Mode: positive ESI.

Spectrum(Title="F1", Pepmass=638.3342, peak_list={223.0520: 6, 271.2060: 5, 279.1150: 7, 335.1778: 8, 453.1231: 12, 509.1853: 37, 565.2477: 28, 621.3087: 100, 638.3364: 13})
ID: Best ion formula, uncertain: C33H54NO7P2+. Confidence 0.59. tR 4.9 min.
Possible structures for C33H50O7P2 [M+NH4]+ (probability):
  CC(C)(C)c1ccc(OP2OCC3(CO2)COP(=O)(Oc2ccc(C(C)(C)C)cc2C(C)(C)C)OC3)c(C(C)(C)C)c1 (39%)
  something else (61%)
Assigned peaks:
  638.3364 C33H54NO7P2+ (precursor)
  621.3087 C33H51O7P2+
  565.2477 C29H43O7P2+
  509.1853 C25H35O7P2+
  453.1231 C21H27O7P2+
  271.2060 C19H27O+
  223.0520 C11H12O3P+

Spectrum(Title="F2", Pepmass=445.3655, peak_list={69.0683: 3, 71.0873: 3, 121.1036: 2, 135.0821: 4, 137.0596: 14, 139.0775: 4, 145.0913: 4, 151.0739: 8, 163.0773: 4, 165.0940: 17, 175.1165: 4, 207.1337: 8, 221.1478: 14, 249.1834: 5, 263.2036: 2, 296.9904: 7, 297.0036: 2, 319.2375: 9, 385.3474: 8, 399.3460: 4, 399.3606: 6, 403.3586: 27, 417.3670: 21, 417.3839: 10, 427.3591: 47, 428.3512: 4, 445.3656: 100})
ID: C29H49O3+; most likely C29H48O3 as [M+H]+. No structure assigned. Confidence 0.75. tR 5.0 min.
Possible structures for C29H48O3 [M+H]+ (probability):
  b-hydroxy-4b-methyl-5a-cholest-7-ene-4a-carboxylate, CC(C)CCCC(C)C1CCC2C3=CCC4C(C)(CCC(O)C4(C)C(=O)O)C3CCC21C (20%)
  CC(=CCCC(C)CCc1c(C)c(O)c(C)c(C)c1O)CCC=C(C)CCCC(C)(C)O (4%)
  something else (76%)
Assigned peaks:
  445.3656 C29H49O3+ (precursor)
  427.3591 C29H47O2+
  403.3586 C27H47O2+
  399.3606 C28H47O+
  385.3474 C27H45O+
  249.1834 C16H25O2+
  137.0596 C8H9O2+

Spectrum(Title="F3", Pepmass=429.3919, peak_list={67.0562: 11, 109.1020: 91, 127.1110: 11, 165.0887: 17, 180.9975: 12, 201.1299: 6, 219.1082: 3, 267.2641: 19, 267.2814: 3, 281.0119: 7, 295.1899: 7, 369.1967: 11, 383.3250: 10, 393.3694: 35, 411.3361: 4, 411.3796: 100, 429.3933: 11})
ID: Best ion formula, uncertain: C26H53O4+. Another ion of the same compound would help confirm this. tR 4.6 min.

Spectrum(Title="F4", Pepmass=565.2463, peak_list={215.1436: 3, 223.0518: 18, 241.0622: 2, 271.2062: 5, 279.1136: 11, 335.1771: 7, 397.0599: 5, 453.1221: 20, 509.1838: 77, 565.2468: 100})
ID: Best ion formula, uncertain: C29H43O7P2+. Confidence 0.58. tR 4.7 min.
Assigned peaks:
  565.2468 C29H43O7P2+ (precursor)
  509.1838 C25H35O7P2+
  453.1221 C21H27O7P2+
  397.0599 C17H19O7P2+
  271.2062 C19H27O+
  223.0518 C11H12O3P+

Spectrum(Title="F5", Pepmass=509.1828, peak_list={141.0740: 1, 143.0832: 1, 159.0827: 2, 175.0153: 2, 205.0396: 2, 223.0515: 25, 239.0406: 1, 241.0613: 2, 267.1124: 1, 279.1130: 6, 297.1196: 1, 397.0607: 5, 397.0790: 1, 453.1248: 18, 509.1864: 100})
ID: Likely metal adduct ion. Confidence 0.66. tR 4.8 min.

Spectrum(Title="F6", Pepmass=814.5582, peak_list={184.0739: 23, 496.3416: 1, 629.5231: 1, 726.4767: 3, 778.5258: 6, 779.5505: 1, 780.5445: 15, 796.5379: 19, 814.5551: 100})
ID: Ion formula C44H81NO10P+; adduct and structure open. A better scan would help confirm this. tR 4.6 min.

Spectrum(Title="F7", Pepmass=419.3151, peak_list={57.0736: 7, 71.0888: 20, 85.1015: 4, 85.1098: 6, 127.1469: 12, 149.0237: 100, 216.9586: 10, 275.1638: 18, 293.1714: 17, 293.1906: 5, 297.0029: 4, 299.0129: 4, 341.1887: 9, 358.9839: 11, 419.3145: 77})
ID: Ion formula C26H43O4+; adduct and structure open. A better scan would help confirm this. Confidence 0.98. tR 4.9 min.
Possible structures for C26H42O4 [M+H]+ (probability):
  Diisononyl phthalate, CC(C)CCCCCCOC(=O)c1ccccc1C(=O)OCCCCCCC(C)C (14%)
  Octyl decyl phthalate, CCCCCCCCCCOC(=O)c1ccccc1C(=O)OCCCCCCCC (4%)
  Dinonyl phthalate, CCCCCCCCCOC(=O)c1ccccc1C(=O)OCCCCCCCCC (3%)
  something else (79%)
Assigned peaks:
  419.3145 C26H43O4+ (precursor)
  275.1638 C17H23O3+
  149.0237 C8H5O3+
  85.1015 C6H13+

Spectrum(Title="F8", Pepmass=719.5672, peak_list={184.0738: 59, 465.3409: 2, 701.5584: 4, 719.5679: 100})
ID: C39H80N2O7P+; most likely C39H79N2O7P as [M+H]+. No structure assigned. Confidence 0.97. tR 4.8 min.
Assigned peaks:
  719.5679 C39H80N2O7P+ (precursor)
  701.5584 C39H78N2O6P+
  184.0738 C5H15NO4P+

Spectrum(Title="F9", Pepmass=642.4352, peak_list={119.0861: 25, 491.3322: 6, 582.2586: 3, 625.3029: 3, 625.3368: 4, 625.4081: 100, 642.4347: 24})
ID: Mass differences fit NH3 to 625.4081. Small ions: 119.0861 C9H11+. No formula scored well. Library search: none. tR 4.7 min.

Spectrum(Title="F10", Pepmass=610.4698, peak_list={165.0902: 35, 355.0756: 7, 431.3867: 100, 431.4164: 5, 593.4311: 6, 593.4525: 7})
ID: [M+NH4]+ of C35H60O7; a weak lead is Cc1c(C)c2c(c(C)c1OC1OC(CO)C(O)C(O)C1O)CCC(C)(CCCC(C)CCCC(C)CCCC(C)C)O2 or something close to it. Confidence 0.67. tR 5.0 min.
Possible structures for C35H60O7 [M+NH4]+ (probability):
  Cc1c(C)c2c(c(C)c1OC1OC(CO)C(O)C(O)C1O)CCC(C)(CCCC(C)CCCC(C)CCCC(C)C)O2 (67%)
  Cc1c(C)c2c(c(C)c1OC1OC(C(O)CO)C(O)C1O)CCC(C)(CCCC(C)CCCC(C)CCCC(C)C)O2 (5%)
  something else (28%)
Assigned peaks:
  431.3867 C29H51O2+
  165.0902 C10H13O2+

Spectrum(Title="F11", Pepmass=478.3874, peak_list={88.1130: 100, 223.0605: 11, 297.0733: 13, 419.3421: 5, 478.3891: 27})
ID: Ion formula C29H52NO4+; adduct and structure open. A better scan would help confirm this. Confidence 0.94. tR 5.1 min.
Assigned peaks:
  478.3891 C29H52NO4+ (precursor)
  88.1130 C5H14N+

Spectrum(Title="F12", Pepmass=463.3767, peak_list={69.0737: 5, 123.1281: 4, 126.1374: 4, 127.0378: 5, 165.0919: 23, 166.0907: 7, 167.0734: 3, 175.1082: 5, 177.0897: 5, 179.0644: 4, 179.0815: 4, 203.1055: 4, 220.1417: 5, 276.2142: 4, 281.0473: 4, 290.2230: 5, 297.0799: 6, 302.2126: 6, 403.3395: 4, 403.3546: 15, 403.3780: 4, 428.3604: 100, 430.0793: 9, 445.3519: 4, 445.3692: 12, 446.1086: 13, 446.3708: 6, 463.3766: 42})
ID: Best ion formula, uncertain: C29H51O4+. Another ion of the same compound would help confirm this. Some main peaks are unassigned, so the spectrum may be mixed. tR 4.9 min.

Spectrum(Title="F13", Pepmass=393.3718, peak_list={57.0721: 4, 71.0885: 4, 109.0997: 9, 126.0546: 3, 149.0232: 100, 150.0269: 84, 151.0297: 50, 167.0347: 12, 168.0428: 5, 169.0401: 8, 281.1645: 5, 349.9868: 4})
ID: Best ion formula, uncertain: C26H49O2+. Another ion of the same compound would help confirm this. Some main peaks are unassigned, so the spectrum may be mixed. tR 4.6 min.

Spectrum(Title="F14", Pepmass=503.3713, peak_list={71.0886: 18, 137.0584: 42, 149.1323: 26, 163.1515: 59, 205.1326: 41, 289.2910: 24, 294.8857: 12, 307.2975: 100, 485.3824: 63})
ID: Best ion formula, uncertain: C31H51O5+. A better scan would help confirm this. tR 4.7 min.

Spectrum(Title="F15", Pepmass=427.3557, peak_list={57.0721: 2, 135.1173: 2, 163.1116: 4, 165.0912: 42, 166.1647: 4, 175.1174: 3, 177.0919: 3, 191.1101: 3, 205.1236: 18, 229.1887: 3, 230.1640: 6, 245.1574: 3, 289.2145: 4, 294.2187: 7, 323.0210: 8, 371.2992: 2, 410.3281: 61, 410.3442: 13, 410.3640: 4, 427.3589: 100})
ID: Ion formula C29H47O2+; adduct and structure open. A better scan would help confirm this. tR 5.0 min.

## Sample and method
Organism: Homo sapiens
Study design: Plasma lipidomics of patients with metabolic syndrome across several clinic visits, compared with control subjects. Pooled plasma, experiment pools and lipid standards serve as quality controls.
Run details: time: visit 3; clinical group: metabolic syndrome; material: plasma
Study: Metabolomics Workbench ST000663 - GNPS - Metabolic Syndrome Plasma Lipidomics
